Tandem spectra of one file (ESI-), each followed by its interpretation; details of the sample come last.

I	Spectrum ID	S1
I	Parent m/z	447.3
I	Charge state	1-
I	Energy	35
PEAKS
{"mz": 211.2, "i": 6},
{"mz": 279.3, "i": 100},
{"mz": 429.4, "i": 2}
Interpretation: Tentative composition C22H40O7P-. A better scan would help confirm this. tR 6038 s.

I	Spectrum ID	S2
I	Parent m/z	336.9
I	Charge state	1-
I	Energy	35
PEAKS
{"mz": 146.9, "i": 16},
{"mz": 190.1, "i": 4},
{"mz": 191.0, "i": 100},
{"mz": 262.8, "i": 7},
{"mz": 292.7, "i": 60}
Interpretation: Reads as inorganic or metal-containing ion. A better scan would help confirm this. (p = 0.78). tR 6312 s.

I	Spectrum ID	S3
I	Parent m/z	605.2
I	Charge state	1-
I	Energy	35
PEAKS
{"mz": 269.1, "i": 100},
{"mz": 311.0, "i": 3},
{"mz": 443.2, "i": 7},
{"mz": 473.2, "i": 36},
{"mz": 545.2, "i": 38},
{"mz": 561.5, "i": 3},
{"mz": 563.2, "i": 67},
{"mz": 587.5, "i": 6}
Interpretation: Tentative composition C28H29O15-. The call may need more than this one scan. tR 6010 s.

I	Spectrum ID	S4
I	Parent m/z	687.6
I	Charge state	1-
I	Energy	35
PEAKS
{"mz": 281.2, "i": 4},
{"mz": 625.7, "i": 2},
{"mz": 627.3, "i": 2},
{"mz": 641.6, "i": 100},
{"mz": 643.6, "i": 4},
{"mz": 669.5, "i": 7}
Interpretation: Reads as inorganic or metal-containing ion. A better scan would help confirm this. (p = 0.78). tR 6208 s.

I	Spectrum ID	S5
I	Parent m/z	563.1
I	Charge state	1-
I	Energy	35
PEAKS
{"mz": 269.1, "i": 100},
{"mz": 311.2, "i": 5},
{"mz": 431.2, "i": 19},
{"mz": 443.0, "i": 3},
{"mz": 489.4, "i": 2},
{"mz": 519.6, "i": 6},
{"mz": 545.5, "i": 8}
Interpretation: Tentative composition C26H27O14-. A better scan would help confirm this. tR 5987 s.

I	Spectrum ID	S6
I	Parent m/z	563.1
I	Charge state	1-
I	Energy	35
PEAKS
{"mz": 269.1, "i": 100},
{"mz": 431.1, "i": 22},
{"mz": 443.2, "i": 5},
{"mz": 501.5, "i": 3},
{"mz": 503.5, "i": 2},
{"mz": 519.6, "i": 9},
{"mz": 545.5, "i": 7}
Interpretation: Tentatively Apiin, O=c1cc(-c2ccc(O)cc2)oc2cc(OC3OC(CO)C(O)C(O)C3OC3OCC(O)(CO)C3O)cc(O)c12 or a related isomer (C26H28O14, [M-H]-). A better scan would help confirm this. (p = 0.58). tR 6080 s.
Ranked candidates for C26H28O14 [M-H]-: Apiin, O=c1cc(-c2ccc(O)cc2)oc2cc(OC3OC(CO)C(O)C(O)C3OC3OCC(O)(CO)C3O)cc(O)c12 (0.21); lucidin 3-O-beta-primveroside, O=C1c2ccccc2C(=O)c2c1cc(OC1OC(COC3OCC(O)C(O)C3O)C(O)C(O)C1O)c(CO)c2O (0.03); something else (0.76)

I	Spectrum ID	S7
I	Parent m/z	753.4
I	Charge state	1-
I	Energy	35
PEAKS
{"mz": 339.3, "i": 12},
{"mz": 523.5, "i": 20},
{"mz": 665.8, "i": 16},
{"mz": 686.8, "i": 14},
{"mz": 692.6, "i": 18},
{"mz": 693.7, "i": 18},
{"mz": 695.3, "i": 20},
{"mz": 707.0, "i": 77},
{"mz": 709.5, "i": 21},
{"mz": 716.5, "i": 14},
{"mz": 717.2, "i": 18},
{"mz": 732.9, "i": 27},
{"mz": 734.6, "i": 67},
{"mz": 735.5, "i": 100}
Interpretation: Tentative composition C40H65O13-. A better scan would help confirm this. tR 6026 s.

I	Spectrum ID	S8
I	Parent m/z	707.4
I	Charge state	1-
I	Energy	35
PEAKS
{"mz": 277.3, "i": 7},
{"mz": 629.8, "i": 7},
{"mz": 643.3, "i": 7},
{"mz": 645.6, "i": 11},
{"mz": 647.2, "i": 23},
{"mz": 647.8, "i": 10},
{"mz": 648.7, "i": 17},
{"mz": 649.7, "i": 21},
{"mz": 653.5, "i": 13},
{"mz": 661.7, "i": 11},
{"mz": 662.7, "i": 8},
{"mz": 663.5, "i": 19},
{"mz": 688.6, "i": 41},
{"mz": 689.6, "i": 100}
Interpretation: Tentative composition C42H59O9-. Another ion of the same compound would help confirm this. tR 6219 s.

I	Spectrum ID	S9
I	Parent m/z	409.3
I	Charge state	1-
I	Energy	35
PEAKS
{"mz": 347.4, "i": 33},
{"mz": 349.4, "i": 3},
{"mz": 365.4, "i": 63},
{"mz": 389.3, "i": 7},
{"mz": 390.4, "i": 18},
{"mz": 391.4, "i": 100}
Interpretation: Tentative composition C25H45O4-. A better scan would help confirm this. tR 6102 s.

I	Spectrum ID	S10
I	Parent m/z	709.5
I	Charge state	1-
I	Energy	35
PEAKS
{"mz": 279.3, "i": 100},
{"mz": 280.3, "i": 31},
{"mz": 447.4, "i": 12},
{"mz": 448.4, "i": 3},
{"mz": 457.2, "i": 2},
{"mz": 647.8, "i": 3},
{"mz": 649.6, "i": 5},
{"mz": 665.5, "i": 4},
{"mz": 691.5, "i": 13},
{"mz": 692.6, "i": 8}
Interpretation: Tentative composition C40H70O8P-. A better scan would help confirm this. tR 6112 s.

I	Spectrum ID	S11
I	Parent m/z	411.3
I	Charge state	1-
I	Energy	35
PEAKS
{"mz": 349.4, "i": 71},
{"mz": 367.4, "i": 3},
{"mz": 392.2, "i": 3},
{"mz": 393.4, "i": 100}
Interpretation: The ion is C25H47O4-. A better scan would help confirm this. tR 6183 s.

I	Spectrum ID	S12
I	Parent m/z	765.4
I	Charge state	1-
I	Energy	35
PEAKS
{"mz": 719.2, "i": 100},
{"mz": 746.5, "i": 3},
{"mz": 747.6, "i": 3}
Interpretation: Tentative composition C41H65O13-. A better scan would help confirm this. tR 6052 s.

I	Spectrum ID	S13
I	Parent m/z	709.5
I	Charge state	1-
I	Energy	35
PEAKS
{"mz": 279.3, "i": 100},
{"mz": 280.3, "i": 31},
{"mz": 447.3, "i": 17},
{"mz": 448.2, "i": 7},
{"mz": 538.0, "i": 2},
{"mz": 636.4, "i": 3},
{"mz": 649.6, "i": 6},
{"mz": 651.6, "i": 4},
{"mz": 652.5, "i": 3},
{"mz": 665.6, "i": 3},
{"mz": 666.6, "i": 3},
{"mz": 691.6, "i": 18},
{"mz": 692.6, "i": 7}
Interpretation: Tentative composition C40H70O8P-. A better scan would help confirm this. tR 6292 s.

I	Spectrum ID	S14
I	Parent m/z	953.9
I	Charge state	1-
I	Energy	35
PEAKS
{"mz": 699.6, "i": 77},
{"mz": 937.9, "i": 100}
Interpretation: Tentative composition C62H113O6-. Another ion of the same compound would help confirm this. tR 6105 s.

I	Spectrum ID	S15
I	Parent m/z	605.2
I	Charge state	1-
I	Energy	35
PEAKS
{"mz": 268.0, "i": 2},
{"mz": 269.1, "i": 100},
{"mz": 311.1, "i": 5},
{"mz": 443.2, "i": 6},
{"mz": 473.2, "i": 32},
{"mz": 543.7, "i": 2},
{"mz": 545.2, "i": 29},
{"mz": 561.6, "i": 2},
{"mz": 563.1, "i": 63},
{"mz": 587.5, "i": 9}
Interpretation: Tentative composition C28H29O15-. A better scan would help confirm this. tR 5981 s.

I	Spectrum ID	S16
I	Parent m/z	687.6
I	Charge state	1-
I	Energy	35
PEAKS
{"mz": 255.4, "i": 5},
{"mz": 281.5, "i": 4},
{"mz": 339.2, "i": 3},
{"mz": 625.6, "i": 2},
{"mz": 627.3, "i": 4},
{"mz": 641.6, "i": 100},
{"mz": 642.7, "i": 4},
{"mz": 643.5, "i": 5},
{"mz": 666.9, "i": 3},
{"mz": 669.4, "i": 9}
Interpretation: Reads as inorganic or metal-containing ion. A better scan would help confirm this. (p = 0.78). tR 6101 s.

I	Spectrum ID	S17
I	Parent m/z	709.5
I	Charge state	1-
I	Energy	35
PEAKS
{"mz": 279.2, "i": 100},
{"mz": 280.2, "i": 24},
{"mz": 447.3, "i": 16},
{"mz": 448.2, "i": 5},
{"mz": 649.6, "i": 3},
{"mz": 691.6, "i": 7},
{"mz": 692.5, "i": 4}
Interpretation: Tentative composition C40H70O8P-. A better scan would help confirm this. tR 6016 s.

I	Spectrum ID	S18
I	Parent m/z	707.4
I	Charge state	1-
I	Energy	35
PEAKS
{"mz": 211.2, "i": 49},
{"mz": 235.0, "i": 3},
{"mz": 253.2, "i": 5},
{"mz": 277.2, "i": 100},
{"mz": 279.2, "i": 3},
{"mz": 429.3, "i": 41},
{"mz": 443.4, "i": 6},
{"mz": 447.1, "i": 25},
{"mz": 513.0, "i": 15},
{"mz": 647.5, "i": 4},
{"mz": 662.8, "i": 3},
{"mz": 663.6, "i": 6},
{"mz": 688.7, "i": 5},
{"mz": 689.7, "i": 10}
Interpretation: Tentative composition C39H63O11-. Another ion of the same compound would help confirm this. tR 6046 s.

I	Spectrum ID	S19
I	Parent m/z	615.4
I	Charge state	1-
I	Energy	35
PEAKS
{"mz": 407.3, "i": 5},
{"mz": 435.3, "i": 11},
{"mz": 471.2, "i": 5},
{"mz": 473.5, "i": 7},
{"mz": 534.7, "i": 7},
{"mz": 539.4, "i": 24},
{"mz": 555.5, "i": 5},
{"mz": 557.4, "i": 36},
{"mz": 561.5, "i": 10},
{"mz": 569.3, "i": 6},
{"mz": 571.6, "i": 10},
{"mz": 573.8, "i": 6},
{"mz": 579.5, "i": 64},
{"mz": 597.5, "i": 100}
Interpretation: Tentative composition C40H55O5-. Another ion of the same compound would help confirm this. tR 6220 s.

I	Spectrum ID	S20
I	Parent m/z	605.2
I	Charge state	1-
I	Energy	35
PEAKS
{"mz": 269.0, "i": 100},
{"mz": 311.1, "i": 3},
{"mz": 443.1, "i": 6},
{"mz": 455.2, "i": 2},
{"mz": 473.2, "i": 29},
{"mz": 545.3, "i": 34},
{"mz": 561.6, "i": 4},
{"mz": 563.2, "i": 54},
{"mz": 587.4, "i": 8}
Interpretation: The ion is C28H29O15-. A better scan would help confirm this. tR 6055 s.

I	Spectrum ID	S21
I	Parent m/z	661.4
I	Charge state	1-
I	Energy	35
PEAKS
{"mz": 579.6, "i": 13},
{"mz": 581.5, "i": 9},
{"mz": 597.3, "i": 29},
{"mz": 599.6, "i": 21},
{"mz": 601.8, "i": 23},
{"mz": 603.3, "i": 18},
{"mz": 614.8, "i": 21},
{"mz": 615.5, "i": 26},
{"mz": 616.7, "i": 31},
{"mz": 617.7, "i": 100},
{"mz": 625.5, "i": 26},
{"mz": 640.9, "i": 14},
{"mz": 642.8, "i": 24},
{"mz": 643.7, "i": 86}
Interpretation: Tentative composition C41H57O7-. A better scan would help confirm this. tR 6212 s.

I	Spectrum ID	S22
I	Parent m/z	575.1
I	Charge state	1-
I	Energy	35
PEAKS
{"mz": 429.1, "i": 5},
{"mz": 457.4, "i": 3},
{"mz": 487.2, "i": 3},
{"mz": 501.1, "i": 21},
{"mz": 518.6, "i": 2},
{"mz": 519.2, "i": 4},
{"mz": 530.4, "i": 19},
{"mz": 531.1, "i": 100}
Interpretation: Tentative composition C27H27O14-. Another ion of the same compound would help confirm this. tR 6310 s.

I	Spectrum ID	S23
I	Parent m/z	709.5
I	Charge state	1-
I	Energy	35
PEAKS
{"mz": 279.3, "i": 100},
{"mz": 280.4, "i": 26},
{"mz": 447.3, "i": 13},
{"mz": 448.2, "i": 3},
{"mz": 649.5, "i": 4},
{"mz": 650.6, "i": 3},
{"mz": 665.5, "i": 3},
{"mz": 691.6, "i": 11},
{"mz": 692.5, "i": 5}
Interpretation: The ion is C40H70O8P-. A better scan would help confirm this. tR 6085 s.

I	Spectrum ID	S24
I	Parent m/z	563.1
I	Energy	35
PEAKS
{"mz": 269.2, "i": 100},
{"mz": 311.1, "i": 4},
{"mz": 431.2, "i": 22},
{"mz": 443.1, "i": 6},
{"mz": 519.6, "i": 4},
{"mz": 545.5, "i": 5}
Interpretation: Tentative composition C26H27O14-. The call may need more than this one scan. tR 6017 s.

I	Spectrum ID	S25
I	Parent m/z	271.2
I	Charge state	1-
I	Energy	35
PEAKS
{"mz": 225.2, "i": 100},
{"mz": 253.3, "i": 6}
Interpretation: The ion is C16H31O3-. A better scan would help confirm this. tR 6065 s.

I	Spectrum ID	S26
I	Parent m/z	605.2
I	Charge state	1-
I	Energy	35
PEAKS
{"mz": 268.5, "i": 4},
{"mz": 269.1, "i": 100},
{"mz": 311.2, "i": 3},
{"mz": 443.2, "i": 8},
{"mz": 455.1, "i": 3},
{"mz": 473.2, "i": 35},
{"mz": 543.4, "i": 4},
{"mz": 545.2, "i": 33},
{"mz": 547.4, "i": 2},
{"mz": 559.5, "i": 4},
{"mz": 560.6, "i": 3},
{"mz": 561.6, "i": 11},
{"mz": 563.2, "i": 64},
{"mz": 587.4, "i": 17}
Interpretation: Tentative composition C28H29O15-. The call may need more than this one scan. tR 6110 s.

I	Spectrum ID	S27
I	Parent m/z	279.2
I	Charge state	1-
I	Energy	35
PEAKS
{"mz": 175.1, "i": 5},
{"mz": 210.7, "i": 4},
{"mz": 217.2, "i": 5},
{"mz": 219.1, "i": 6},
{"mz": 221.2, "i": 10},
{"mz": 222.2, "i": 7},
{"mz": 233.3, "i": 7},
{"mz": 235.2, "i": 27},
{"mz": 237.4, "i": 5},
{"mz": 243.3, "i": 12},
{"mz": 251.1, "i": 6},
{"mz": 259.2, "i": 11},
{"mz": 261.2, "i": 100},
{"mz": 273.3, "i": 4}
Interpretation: Tentative composition C18H31O2-. A better scan would help confirm this. tR 5997 s.

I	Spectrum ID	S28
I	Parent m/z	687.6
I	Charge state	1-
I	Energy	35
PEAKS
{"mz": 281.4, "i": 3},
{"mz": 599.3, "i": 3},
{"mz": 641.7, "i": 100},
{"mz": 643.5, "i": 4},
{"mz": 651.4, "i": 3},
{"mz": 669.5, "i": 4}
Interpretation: Reads as inorganic or metal-containing ion. A better scan would help confirm this. (p = 0.78). tR 6260 s.

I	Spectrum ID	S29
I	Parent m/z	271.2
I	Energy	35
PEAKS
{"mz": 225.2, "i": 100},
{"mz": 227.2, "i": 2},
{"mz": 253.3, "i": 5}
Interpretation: The ion is C16H31O3-. A better scan would help confirm this. tR 6067 s.

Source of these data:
Listed for the study as a whole: Petroselinum crispum, blank sample
Mass spectrometer: LTQ-FT (Thermo Fisher Scientific)
Run details: organism: Petroselinum crispum; cultivar: Paramount; tissue: shoot
Dataset: LC-MS analysis of parsley
